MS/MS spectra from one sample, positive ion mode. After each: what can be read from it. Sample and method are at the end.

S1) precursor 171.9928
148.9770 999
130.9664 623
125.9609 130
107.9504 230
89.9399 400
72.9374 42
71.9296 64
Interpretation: Reads as inorganic or metal-containing ion. RT = 722 s

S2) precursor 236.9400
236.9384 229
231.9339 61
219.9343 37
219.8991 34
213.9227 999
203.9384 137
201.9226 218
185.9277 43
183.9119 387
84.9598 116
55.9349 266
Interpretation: Reads as inorganic or metal-containing ion. RT = 723 s

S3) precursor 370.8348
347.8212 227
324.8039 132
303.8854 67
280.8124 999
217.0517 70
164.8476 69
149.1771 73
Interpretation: Reads as inorganic or metal-containing ion. RT = 720 s

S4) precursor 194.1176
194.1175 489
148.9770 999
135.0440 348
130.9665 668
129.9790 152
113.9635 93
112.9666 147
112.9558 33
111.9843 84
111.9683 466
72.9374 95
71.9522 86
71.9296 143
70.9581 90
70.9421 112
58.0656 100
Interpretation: Composition C11H16NO2+; not identified further. Some main peaks are unassigned, so the spectrum may be mixed. RT = 732 s

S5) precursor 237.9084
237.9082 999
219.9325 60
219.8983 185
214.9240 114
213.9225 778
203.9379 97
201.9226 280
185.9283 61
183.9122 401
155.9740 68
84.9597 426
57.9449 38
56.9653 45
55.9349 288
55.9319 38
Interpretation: Reads as inorganic or metal-containing ion. RT = 730 s

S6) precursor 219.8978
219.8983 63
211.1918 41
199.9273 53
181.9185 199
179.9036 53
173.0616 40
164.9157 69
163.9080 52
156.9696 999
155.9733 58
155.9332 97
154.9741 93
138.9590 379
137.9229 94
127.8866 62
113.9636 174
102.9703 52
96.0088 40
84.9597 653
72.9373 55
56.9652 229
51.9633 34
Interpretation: Reads as inorganic or metal-containing ion. RT = 718 s

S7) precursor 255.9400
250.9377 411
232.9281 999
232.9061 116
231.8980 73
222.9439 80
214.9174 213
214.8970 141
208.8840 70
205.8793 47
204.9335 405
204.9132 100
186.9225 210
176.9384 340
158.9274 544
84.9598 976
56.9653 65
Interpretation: Reads as inorganic or metal-containing ion. RT = 717 s

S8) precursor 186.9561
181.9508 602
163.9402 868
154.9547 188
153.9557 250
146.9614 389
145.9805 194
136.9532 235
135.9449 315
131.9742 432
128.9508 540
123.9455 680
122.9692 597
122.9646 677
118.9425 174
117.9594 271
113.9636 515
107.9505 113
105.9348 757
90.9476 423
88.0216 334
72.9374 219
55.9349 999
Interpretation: Reads as inorganic or metal-containing ion. RT = 716 s

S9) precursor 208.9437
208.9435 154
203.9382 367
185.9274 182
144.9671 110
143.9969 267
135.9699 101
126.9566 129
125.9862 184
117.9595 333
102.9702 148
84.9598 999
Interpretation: Reads as inorganic or metal-containing ion. RT = 722 s

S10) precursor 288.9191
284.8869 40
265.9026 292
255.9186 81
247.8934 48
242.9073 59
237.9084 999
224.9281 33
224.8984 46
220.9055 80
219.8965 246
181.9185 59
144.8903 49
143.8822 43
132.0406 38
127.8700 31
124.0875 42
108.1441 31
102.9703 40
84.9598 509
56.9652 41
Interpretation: Reads as inorganic or metal-containing ion. RT = 717 s

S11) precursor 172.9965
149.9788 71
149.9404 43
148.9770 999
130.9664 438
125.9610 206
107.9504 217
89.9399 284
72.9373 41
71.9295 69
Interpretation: Reads as inorganic or metal-containing ion. RT = 721 s

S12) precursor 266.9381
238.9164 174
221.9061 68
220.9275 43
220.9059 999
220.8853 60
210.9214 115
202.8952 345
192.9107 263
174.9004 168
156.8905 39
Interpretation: Reads as inorganic or metal-containing ion. RT = 715 s

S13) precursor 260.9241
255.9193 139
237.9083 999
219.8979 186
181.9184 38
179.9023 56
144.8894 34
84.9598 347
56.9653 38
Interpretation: Reads as inorganic or metal-containing ion. RT = 719 s

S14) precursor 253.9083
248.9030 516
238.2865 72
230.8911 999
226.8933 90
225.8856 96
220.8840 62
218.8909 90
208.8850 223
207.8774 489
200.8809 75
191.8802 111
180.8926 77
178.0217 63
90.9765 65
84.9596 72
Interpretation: Reads as inorganic or metal-containing ion. RT = 722 s

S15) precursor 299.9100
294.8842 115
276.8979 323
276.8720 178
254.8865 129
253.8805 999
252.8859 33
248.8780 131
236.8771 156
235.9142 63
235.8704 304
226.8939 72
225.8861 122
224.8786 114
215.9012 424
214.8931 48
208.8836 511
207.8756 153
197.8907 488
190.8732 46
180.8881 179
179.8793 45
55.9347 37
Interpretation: Reads as inorganic or metal-containing ion. RT = 719 s

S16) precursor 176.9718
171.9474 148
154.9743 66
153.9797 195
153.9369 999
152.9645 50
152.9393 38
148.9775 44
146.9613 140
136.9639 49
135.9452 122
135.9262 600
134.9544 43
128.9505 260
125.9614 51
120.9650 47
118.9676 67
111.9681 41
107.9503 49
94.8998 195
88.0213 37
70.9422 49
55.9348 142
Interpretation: Reads as inorganic or metal-containing ion. RT = 718 s

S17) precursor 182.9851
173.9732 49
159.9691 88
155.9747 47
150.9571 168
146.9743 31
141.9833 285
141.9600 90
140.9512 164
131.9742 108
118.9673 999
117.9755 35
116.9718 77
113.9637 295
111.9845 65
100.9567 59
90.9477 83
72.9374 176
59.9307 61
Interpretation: Reads as inorganic or metal-containing ion. RT = 722 s

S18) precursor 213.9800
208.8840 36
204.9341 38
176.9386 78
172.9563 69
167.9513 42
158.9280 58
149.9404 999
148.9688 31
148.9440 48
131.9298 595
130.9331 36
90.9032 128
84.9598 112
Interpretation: Reads as inorganic or metal-containing ion. RT = 717 s

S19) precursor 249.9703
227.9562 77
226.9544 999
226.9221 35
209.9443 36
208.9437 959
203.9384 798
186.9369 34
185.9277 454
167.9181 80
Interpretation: Reads as inorganic or metal-containing ion. RT = 722 s

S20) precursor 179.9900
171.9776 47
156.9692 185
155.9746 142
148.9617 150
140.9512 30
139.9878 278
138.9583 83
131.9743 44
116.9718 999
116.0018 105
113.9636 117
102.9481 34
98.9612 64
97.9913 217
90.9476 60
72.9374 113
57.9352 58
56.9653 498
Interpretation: Reads as inorganic or metal-containing ion. RT = 717 s

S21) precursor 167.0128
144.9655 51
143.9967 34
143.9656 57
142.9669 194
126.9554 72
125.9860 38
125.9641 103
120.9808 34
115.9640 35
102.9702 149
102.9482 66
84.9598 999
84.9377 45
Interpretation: Reads as inorganic or metal-containing ion. RT = 717 s

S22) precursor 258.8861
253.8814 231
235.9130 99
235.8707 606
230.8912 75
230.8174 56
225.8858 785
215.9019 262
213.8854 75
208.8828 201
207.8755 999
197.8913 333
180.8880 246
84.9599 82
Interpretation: Reads as inorganic or metal-containing ion. RT = 728 s

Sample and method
Source: Mus musculus
Instrument: Q Exactive
Study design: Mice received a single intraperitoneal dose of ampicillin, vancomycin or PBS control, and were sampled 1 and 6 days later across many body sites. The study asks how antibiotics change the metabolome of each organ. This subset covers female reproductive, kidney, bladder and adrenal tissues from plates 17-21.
Sex: female
Method: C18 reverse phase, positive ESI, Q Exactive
Extract: methanol-water (1:1)
Project: ABX 3D Mouse Plates 17-21
MassIVE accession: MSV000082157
